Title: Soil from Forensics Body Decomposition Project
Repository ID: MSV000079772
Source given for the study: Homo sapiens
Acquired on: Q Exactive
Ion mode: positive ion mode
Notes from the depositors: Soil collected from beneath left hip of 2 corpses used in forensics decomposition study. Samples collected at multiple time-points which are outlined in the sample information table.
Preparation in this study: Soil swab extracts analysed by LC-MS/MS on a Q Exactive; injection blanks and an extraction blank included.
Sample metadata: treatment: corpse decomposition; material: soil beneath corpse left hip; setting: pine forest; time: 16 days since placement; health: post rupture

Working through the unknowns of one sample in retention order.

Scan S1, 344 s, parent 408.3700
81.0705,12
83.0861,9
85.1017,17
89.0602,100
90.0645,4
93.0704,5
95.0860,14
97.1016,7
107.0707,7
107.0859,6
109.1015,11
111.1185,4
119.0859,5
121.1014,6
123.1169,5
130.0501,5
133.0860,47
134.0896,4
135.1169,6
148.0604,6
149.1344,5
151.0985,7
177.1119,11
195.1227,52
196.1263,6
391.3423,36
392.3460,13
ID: Tentatively 2-[2-[2-(2-tetradecoxyethoxy)ethoxy]ethoxy]ethanol, CCCCCCCCCCCCCCOCCOCCOCCOCCO or a related isomer (C22H46O5, [M+NH4]+). Likely class: Organooxygen compounds.
Chance of each structure for C22H46O5 [M+NH4]+: 2-[2-[2-(2-tetradecoxyethoxy)ethoxy]ethoxy]ethanol, CCCCCCCCCCCCCCOCCOCCOCCOCCO (67%); not listed (33%)
Annotated peaks: m/z 391.3423 C22H47O5+ (NH3 lost); m/z 195.1227 C8H19O5+; m/z 123.1169 C9H15+; m/z 119.0859 C9H11+; m/z 109.1015 C8H13+; m/z 107.0859 C8H11+; m/z 107.0707 C4H11O3+; m/z 97.1016 C7H13+; m/z 95.0860 C7H11+; m/z 93.0704 C7H9+; m/z 85.1017 C6H13+; m/z 83.0861 C6H11+; m/z 81.0705 C6H9+

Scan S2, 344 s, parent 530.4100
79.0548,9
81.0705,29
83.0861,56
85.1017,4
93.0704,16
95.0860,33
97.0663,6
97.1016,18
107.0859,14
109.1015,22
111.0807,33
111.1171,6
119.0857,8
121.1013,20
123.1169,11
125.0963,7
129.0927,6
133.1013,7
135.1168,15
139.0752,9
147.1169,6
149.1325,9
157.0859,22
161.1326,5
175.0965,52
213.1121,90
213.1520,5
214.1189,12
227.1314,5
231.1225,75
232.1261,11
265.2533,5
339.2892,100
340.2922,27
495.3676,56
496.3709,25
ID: By mass alone: 161.1326 C12H17+, 157.0859 C8H13O3+, 149.1325 C11H17+, 147.1169 C11H15+, 125.0963 C8H13O+, 123.1169 C9H15+, 119.0857 C9H11+, 111.1171 C8H15+, 111.0807 C7H11O+, 109.1015 C8H13+, 107.0859 C8H11+, 97.1016 C7H13+, 95.0860 C7H11+, 93.0704 C7H9+, 83.0861 C6H11+, 81.0705 C6H9+, 79.0548 C6H7+.

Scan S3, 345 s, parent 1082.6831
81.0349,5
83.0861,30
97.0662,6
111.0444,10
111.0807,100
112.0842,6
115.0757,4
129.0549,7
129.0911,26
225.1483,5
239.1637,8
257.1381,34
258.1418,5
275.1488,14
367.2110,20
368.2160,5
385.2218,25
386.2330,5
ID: By mass alone: 129.0911 C7H13O2+, 129.0549 C6H9O3+, 111.0807 C7H11O+, 111.0444 C6H7O2+, 83.0861 C6H11+.

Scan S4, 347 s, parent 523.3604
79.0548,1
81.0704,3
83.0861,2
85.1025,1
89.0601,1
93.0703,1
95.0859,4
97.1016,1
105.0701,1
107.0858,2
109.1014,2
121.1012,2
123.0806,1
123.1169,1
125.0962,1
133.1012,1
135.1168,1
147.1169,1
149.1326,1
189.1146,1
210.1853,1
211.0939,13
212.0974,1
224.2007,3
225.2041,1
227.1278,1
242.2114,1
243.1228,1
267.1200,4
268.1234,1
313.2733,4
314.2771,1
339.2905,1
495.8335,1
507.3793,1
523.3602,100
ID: Tentative composition C28H52NaO7+.
Annotated peaks: m/z 523.3602 C28H52NaO7+ (precursor); m/z 339.2905 C21H39O3+; m/z 313.2733 C19H37O3+; m/z 267.1200 C12H20NaO5+; m/z 243.1228 C12H19O5+; m/z 227.1278 C12H19O4+; m/z 211.0939 C9H16NaO4+; m/z 149.1326 C11H17+; m/z 147.1169 C11H15+; m/z 125.0962 C8H13O+; m/z 123.1169 C9H15+; m/z 123.0806 C8H11O+; m/z 109.1014 C8H13+; m/z 107.0858 C8H11+; m/z 105.0701 C8H9+; m/z 97.1016 C7H13+; m/z 95.0859 C7H11+; m/z 93.0703 C7H9+; m/z 83.0861 C6H11+; m/z 81.0704 C6H9+; m/z 79.0548 C6H7+

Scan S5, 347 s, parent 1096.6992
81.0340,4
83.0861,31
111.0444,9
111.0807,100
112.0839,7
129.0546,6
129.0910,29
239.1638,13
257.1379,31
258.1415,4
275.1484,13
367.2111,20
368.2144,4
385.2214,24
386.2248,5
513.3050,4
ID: By mass alone: 129.0910 C7H13O2+, 129.0546 C6H9O3+, 111.0807 C7H11O+, 111.0444 C6H7O2+, 83.0861 C6H11+.

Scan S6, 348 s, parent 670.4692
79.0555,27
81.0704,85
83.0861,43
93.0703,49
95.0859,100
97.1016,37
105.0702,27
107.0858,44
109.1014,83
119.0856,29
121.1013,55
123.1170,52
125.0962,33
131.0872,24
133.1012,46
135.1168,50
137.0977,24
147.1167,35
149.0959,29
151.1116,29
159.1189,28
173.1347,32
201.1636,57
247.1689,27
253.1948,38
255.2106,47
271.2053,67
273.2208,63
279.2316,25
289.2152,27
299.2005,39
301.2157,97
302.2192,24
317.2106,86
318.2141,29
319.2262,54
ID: Ion C40H64NO7+, likely [M+NH4]+ of C40H60O7; structure open. A better scan would help confirm this.
Annotated peaks: m/z 319.2262 C20H31O3+; m/z 317.2106 C20H29O3+; m/z 301.2157 C20H29O2+; m/z 299.2005 C20H27O2+; m/z 279.2316 C18H31O2+; m/z 273.2208 C19H29O+; m/z 271.2053 C19H27O+; m/z 255.2106 C19H27+; m/z 253.1948 C19H25+; m/z 247.1689 C16H23O2+; m/z 201.1636 C15H21+; m/z 151.1116 C10H15O+; m/z 149.0959 C10H13O+; m/z 147.1167 C11H15+; m/z 125.0962 C8H13O+; m/z 123.1170 C9H15+; m/z 119.0856 C9H11+; m/z 109.1014 C8H13+; m/z 107.0858 C8H11+; m/z 105.0702 C8H9+; m/z 97.1016 C7H13+; m/z 95.0859 C7H11+; m/z 93.0703 C7H9+; m/z 83.0861 C6H11+; m/z 81.0704 C6H9+

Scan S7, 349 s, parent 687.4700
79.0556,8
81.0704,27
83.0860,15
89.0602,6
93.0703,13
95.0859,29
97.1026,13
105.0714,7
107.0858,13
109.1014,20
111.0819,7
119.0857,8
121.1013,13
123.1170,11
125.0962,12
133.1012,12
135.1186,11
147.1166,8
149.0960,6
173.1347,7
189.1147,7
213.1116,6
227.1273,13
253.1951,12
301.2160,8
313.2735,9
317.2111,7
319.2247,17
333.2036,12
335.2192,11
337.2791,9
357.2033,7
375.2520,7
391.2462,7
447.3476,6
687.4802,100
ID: By mass alone: 149.0960 C10H13O+, 147.1166 C11H15+, 125.0962 C8H13O+, 123.1170 C9H15+, 119.0857 C9H11+, 109.1014 C8H13+, 107.0858 C8H11+, 95.0859 C7H11+, 93.0703 C7H9+, 89.0602 C4H9O2+, 83.0860 C6H11+, 81.0704 C6H9+. Often a marker: 89.0602 (polyethylene glycol unit); isomers are possible.

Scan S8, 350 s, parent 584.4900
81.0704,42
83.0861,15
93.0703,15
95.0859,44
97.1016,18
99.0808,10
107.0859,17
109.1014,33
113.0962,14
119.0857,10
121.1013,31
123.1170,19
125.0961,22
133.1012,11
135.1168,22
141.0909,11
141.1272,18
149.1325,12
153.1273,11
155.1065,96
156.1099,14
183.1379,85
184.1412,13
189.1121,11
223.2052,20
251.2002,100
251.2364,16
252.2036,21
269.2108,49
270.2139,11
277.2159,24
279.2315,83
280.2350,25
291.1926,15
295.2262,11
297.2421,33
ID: By mass alone: 155.1065 C9H15O2+, 153.1273 C10H17O+, 149.1325 C11H17+, 141.1272 C9H17O+, 141.0909 C8H13O2+, 125.0961 C8H13O+, 123.1170 C9H15+, 119.0857 C9H11+, 113.0962 C7H13O+, 109.1014 C8H13+, 107.0859 C8H11+, 99.0808 C6H11O+, 97.1016 C7H13+, 95.0859 C7H11+, 93.0703 C7H9+, 83.0861 C6H11+, 81.0704 C6H9+. Tentative formulas, best first: C34H66NO6+ (92% of fragment height).

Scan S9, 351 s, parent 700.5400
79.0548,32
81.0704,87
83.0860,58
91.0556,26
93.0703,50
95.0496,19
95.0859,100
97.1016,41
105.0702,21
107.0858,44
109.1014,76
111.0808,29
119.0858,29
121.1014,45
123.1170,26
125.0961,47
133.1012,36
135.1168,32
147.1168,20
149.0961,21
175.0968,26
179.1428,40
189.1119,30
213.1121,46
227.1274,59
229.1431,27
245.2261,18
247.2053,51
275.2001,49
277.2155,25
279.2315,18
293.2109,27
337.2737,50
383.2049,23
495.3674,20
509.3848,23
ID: By mass alone: 149.0961 C10H13O+, 147.1168 C11H15+, 125.0961 C8H13O+, 123.1170 C9H15+, 119.0858 C9H11+, 111.0808 C7H11O+, 109.1014 C8H13+, 107.0858 C8H11+, 105.0702 C8H9+, 97.1016 C7H13+, 95.0859 C7H11+, 95.0496 C6H7O+, 93.0703 C7H9+, 83.0860 C6H11+, 81.0704 C6H9+, 79.0548 C6H7+.

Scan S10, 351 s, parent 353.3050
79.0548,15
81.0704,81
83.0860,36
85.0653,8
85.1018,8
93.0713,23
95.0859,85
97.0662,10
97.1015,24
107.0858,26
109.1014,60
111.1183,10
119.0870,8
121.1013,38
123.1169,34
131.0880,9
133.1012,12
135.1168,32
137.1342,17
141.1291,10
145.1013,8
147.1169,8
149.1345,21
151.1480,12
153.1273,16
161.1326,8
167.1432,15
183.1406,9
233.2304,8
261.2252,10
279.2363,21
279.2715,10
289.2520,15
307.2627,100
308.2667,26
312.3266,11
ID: Tentatively the lipid FA 20:2;O ethyl ester (C22H40O3, [M+H]+).
Annotated peaks: m/z 307.2627 C20H35O2+ (C2H6O lost); m/z 289.2520 C20H33O+ (C2H8O2 lost); m/z 167.1432 C11H19O+; m/z 161.1326 C12H17+; m/z 153.1273 C10H17O+; m/z 151.1480 C11H19+; m/z 147.1169 C11H15+; m/z 145.1013 C11H13+; m/z 123.1169 C9H15+; m/z 109.1014 C8H13+; m/z 107.0858 C8H11+; m/z 97.1015 C7H13+; m/z 95.0859 C7H11+; m/z 85.1018 C6H13+; m/z 85.0653 C5H9O+; m/z 83.0860 C6H11+; m/z 81.0704 C6H9+; m/z 79.0548 C6H7+

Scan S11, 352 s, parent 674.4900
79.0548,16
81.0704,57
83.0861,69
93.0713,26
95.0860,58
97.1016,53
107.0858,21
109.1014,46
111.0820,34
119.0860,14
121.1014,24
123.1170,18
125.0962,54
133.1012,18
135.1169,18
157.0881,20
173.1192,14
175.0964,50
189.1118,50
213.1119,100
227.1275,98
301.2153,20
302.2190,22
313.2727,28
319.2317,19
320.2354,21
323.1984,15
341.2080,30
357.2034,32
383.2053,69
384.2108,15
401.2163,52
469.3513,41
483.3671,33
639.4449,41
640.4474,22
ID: By mass alone: 125.0962 C8H13O+, 123.1170 C9H15+, 119.0860 C9H11+, 109.1014 C8H13+, 107.0858 C8H11+, 97.1016 C7H13+, 95.0860 C7H11+, 83.0861 C6H11+, 81.0704 C6H9+, 79.0548 C6H7+.

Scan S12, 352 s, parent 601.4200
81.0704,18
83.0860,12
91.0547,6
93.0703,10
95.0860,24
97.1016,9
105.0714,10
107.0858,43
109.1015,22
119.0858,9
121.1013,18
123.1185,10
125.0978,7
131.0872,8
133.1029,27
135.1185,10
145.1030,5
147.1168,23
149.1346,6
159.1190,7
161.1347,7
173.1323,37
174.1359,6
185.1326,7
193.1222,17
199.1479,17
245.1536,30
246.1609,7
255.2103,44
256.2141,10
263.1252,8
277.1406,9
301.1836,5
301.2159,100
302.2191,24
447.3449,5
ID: Possibly a dimer of the ion at 301.2159. By mass alone: 173.1323 C13H17+, 147.1168 C11H15+, 119.0858 C9H11+, 109.1015 C8H13+, 107.0858 C8H11+, 97.1016 C7H13+, 95.0860 C7H11+, 93.0703 C7H9+, 91.0547 C7H7+, 83.0860 C6H11+, 81.0704 C6H9+.

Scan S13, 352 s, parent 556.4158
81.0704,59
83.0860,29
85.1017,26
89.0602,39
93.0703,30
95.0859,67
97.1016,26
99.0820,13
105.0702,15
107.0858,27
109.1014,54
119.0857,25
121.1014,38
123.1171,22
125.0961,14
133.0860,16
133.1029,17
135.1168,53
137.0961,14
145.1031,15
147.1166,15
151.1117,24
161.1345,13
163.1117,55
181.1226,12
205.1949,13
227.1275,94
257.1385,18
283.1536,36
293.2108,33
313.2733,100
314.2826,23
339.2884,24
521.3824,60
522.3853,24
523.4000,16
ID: By mass alone: 163.1117 C11H15O+, 151.1117 C10H15O+, 147.1166 C11H15+, 137.0961 C9H13O+, 125.0961 C8H13O+, 123.1171 C9H15+, 119.0857 C9H11+, 109.1014 C8H13+, 107.0858 C8H11+, 105.0702 C8H9+, 97.1016 C7H13+, 95.0859 C7H11+, 93.0703 C7H9+, 89.0602 C4H9O2+, 85.1017 C6H13+, 83.0860 C6H11+, 81.0704 C6H9+. Often a marker: 89.0602 (polyethylene glycol unit); isomers are possible.

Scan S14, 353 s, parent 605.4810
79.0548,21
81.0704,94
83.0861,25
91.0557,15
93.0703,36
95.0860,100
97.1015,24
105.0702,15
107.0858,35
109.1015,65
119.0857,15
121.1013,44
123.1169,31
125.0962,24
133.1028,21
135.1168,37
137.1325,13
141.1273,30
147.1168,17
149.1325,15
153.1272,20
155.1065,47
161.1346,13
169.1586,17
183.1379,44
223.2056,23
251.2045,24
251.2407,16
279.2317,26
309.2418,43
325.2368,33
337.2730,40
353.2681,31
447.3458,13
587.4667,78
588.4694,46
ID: By mass alone: 169.1586 C11H21O+, 155.1065 C9H15O2+, 153.1272 C10H17O+, 149.1325 C11H17+, 147.1168 C11H15+, 141.1273 C9H17O+, 137.1325 C10H17+, 125.0962 C8H13O+, 123.1169 C9H15+, 119.0857 C9H11+, 109.1015 C8H13+, 107.0858 C8H11+, 105.0702 C8H9+, 97.1015 C7H13+, 95.0860 C7H11+, 93.0703 C7H9+, 83.0861 C6H11+, 81.0704 C6H9+, 79.0548 C6H7+.

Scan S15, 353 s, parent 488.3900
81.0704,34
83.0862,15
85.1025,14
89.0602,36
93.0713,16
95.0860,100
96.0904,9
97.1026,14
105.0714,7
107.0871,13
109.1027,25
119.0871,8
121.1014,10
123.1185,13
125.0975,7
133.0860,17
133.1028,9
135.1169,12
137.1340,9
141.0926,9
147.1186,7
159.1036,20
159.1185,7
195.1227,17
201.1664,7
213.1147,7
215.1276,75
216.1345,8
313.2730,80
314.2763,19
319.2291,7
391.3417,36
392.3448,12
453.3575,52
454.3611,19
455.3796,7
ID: By mass alone: 95.0860 C7H11+, 89.0602 C4H9O2+, 83.0862 C6H11+, 81.0704 C6H9+. Often a marker: 89.0602 (polyethylene glycol unit); isomers are possible.

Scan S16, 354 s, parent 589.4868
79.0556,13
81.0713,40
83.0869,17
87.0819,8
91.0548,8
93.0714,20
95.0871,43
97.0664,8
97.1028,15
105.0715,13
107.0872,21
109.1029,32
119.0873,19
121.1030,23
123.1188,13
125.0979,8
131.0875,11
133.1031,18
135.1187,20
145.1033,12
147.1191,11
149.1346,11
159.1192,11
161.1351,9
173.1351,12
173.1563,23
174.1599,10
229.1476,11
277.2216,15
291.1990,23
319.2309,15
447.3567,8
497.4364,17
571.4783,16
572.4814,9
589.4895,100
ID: Precursor loses H2O to 571.4783. By mass alone: 91.0548 C7H7+. Often a marker: 91.0548 (benzyl or tropylium); isomers are possible.
